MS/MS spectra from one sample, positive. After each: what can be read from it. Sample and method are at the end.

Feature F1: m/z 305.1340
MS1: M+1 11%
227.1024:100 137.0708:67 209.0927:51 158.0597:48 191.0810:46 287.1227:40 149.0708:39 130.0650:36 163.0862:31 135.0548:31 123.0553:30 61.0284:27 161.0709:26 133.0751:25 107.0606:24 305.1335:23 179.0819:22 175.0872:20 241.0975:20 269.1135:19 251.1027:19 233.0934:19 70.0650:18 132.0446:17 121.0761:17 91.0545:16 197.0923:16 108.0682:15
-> [M+H]+ of C12H20N2O7; probably Deoxyfructosazine, OCC(O)C(O)Cc1cnc(C(O)C(O)C(O)CO)cn1 or a near isomer. Likely class: Diazines. Confidence 0.78. RT 489 s. CE 50.
Candidates for C12H20N2O7 [M+H]+, with the chance of each: 30% Deoxyfructosazine, OCC(O)C(O)Cc1cnc(C(O)C(O)C(O)CO)cn1 | 11% OCC(O)C(O)Cc1cncc(C(O)C(O)C(O)CO)n1 | 59% none of these
Assigned peaks: m/z 305.1335 C12H21N2O7+ precursor | m/z 287.1227 C12H19N2O6+ (loss of H2O) | m/z 269.1135 C12H17N2O5+ (loss of 2 H2O) | m/z 251.1027 C12H15N2O4+ (loss of 3 H2O) | m/z 227.1024 C10H15N2O4+ (loss of C2H6O3) | m/z 209.0927 C10H13N2O3+ (loss of C2H8O4) | m/z 197.0923 C9H13N2O3+ | m/z 191.0810 C10H11N2O2+ | m/z 179.0819 C9H11N2O2+ | m/z 175.0872 C10H11N2O+ | m/z 163.0862 C9H11N2O+ | m/z 161.0709 C9H9N2O+ | m/z 158.0597 C10H8NO+ | m/z 149.0708 C8H9N2O+ | m/z 137.0708 C7H9N2O+ | m/z 135.0548 C7H7N2O+ | m/z 133.0751 C8H9N2+ | m/z 132.0446 C8H6NO+ | m/z 130.0650 C9H8N+ | m/z 123.0553 C6H7N2O+ | m/z 121.0761 C7H9N2+ | m/z 108.0682 C6H8N2+• | m/z 107.0606 C6H7N2+ | m/z 91.0545 C7H7+ | m/z 70.0650 C4H8N+ | m/z 61.0284 C2H5O2+

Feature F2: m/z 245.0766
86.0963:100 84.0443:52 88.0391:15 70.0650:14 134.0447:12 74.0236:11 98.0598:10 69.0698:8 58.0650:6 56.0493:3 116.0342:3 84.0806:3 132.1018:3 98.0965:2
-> C9H13N2O6+; most likely C9H12N2O6 as [M+H]+. No structure assigned. Confidence 0.77. The spectrum may be mixed. RT 489 s. CE 50.
Candidates for C9H12N2O6 [M+H]+, with the chance of each: 34% PyroGlu-Asp, O=C(O)CC(NC(=O)C1CCC(=O)N1)C(=O)O | 66% none of these
Assigned peaks: m/z 134.0447 C4H8NO4+ | m/z 98.0598 C5H8NO+ | m/z 88.0391 C3H6NO2+ | m/z 84.0443 C4H6NO+ | m/z 74.0236 C2H4NO2+ | m/z 70.0650 C4H8N+ | m/z 69.0698 C5H9+ | m/z 58.0650 C3H8N+

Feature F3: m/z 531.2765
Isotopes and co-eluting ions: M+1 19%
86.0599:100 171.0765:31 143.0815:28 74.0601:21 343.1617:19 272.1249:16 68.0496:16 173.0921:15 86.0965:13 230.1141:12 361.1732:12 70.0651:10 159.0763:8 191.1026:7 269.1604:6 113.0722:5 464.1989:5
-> C22H39N6O9+; most likely C22H38N6O9 as [M+H]+. No structure assigned. Likely class: Carboxylic acids and derivatives. Confidence 0.87. RT 489 s. CE 50.
Assigned peaks: m/z 361.1732 C16H27NO8+• | m/z 343.1617 C14H23N4O6+ | m/z 272.1249 C13H20O6+• | m/z 269.1604 C12H21N4O3+ | m/z 230.1141 C9H16N3O4+ | m/z 191.1026 C7H15N2O4+ | m/z 173.0921 C7H13N2O3+ | m/z 171.0765 C7H11N2O3+ | m/z 159.0763 C6H11N2O3+ | m/z 143.0815 C6H11N2O2+ | m/z 86.0965 C5H12N+ | m/z 86.0599 C4H8NO+ | m/z 74.0601 C3H8NO+ | m/z 70.0651 C4H8N+ | m/z 68.0496 C4H6N+

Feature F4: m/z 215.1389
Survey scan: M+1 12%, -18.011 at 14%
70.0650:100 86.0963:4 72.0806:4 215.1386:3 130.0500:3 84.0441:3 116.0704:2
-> [M+H]+ of C10H18N2O3; probably H-Pro-Val-OH, CC(C)C(NC(=O)C1CCCN1)C(=O)O or a near isomer. Likely class: Carboxylic acids and derivatives. Confidence 0.78. RT 490 s. CE 50.
Candidates for C10H18N2O3 [M+H]+, with the chance of each: 78% H-Pro-Val-OH, CC(C)C(NC(=O)C1CCCN1)C(=O)O | 22% none of these
Assigned peaks: m/z 215.1386 C10H19N2O3+ precursor | m/z 70.0650 C4H8N+

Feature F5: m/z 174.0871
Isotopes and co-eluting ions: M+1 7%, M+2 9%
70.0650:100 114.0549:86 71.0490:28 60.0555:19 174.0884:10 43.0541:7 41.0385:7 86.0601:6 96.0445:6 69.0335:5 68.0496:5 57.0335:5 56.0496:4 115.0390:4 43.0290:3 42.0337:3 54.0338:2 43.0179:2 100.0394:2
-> C6H12N3O3+; most likely C6H11N3O3 as [M+H]+. No structure assigned. Likely class: Carboxylic acids and derivatives. Confidence 0.86. RT 491 s. CE 50.
Candidates for C6H11N3O3 [M+H]+, with the chance of each: 48% 2-oxoarginine, N=C(N)NCCCC(=O)C(=O)O | 4% 5-(hydrazinylmethylideneamino)-2-oxopentanoic acid, NN=CNCCCC(=O)C(=O)O | 48% none of these
Assigned peaks: m/z 174.0884 C6H12N3O3+ precursor | m/z 114.0549 C5H8NO2+ (loss of CH4N2O) | m/z 96.0445 C5H6NO+ (loss of CH6N2O2) | m/z 86.0601 C4H8NO+ (loss of C2H4N2O2) | m/z 71.0490 C4H7O+ | m/z 70.0650 C4H8N+ | m/z 69.0335 C4H5O+ | m/z 68.0496 C4H6N+ | m/z 57.0335 C3H5O+ | m/z 43.0541 C3H7+ | m/z 41.0385 C3H5+

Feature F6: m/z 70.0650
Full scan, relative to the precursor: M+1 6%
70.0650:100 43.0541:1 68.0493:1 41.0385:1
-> Ion formula C4H8N+; adduct and structure open. Possibly formed in the source. Confidence 0.99. RT 492 s. CE 50.
Assigned peaks: m/z 70.0650 C4H8N+ precursor | m/z 43.0541 C3H7+ (loss of HCN) | m/z 41.0385 C3H5+ (loss of CH3N)

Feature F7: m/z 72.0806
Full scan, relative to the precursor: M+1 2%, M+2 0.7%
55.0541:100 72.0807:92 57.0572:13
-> Ion formula C4H10N+; adduct and structure open. Possibly formed in the source. Confidence 1.00. RT 492 s. CE 50.
Assigned peaks: m/z 72.0807 C4H10N+ precursor | m/z 55.0541 C4H7+ (loss of NH3)

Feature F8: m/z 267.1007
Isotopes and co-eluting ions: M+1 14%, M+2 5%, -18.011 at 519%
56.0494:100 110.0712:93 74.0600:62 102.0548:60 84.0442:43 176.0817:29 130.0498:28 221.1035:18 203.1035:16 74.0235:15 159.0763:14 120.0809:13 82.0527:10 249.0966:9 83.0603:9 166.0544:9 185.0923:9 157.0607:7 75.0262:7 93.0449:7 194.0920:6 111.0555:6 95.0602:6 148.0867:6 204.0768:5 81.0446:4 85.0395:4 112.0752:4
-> C9H19N2O5S+; most likely C9H18N2O5S as [M+H]+. No structure assigned. Likely class: Carboxylic acids and derivatives. Confidence 0.90. RT 492 s. CE 50.
Assigned peaks: m/z 203.1035 C8H15N2O4+ (loss of CH4OS) | m/z 185.0923 C8H13N2O3+ (loss of CH6O2S) | m/z 159.0763 C6H11N2O3+ | m/z 157.0607 C6H9N2O3+ | m/z 130.0498 C5H8NO3+ | m/z 120.0809 C8H10N+ | m/z 111.0555 C5H7N2O+ | m/z 102.0548 C4H8NO2+ | m/z 95.0602 C5H7N2+ | m/z 93.0449 C5H5N2+ | m/z 85.0395 C3H5N2O+ | m/z 84.0442 C4H6NO+ | m/z 83.0603 C4H7N2+ | m/z 81.0446 C4H5N2+ | m/z 74.0600 C3H8NO+ | m/z 74.0235 C2H4NO2+ | m/z 56.0494 C3H6N+

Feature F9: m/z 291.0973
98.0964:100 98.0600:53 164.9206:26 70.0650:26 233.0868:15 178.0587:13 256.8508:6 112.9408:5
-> Ion formula C14H15N2O5+; adduct and structure open. This scan alone may not settle the call. The spectrum may be mixed. RT 493 s. CE 50.

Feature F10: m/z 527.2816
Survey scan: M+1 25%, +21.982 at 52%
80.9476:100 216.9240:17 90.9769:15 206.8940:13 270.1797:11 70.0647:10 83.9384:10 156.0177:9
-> Ion formula probably C23H39N6O8+. This scan alone may not settle the call. Some main peaks are unassigned, so the spectrum may be mixed. RT 493 s. CE 50.

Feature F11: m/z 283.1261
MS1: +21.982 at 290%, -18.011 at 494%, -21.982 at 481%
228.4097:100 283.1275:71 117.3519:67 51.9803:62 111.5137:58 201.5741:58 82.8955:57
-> Ion formula C11H20N2NaO5+; adduct and structure open. This scan alone may not settle the call. Some main peaks are unassigned, so the spectrum may be mixed. RT 494 s. CE 50.

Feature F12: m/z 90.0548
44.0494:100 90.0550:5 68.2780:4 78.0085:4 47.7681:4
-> Ion formula C3H8NO2+; adduct and structure open. This scan alone may not settle the call. Confidence 0.98. RT 494 s. CE 50.
Candidates for C3H7NO2 [M+H]+, with the chance of each: 10% Alanine, CC(N)C(=O)O | 5% beta-Alanine, NCCC(=O)O | 4% Sarcosine, CNCC(=O)O | 81% none of these
Assigned peaks: m/z 90.0550 C3H8NO2+ precursor | m/z 44.0494 C2H6N+ (loss of CH2O2)

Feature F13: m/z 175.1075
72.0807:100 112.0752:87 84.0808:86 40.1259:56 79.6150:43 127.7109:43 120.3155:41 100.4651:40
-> C7H15N2O3+; most likely C7H14N2O3 as [M+H]+. No structure assigned. Likely class: Carboxylic acids and derivatives. Confidence 0.97. The spectrum may be mixed. RT 494 s. CE 50.
Assigned peaks: m/z 112.0752 C6H10NO+ (loss of CH5NO2) | m/z 84.0808 C5H10N+ (loss of C2H5NO3) | m/z 72.0807 C4H10N+

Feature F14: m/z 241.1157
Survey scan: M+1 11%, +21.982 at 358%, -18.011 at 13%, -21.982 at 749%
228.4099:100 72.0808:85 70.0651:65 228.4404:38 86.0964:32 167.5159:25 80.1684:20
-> Ion formula C9H18N2NaO4+; adduct and structure open. This ion alone may not settle the call. Some main peaks are unassigned, so the spectrum may be mixed. RT 494 s. CE 50.

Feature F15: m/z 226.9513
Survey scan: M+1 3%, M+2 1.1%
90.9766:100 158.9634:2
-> Probably not a sample metabolite as such: salt cluster ion, C3H3O6Na4+. Confidence 0.97. RT 494 s. CE 50.

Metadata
Sample origin: Escherichia coli
MS platform: Thermo Orbitrap Exploris 240
Time: 0 h
Strain: clinical isolate
Dose: 4x MIC
Material: culture supernatant
Project: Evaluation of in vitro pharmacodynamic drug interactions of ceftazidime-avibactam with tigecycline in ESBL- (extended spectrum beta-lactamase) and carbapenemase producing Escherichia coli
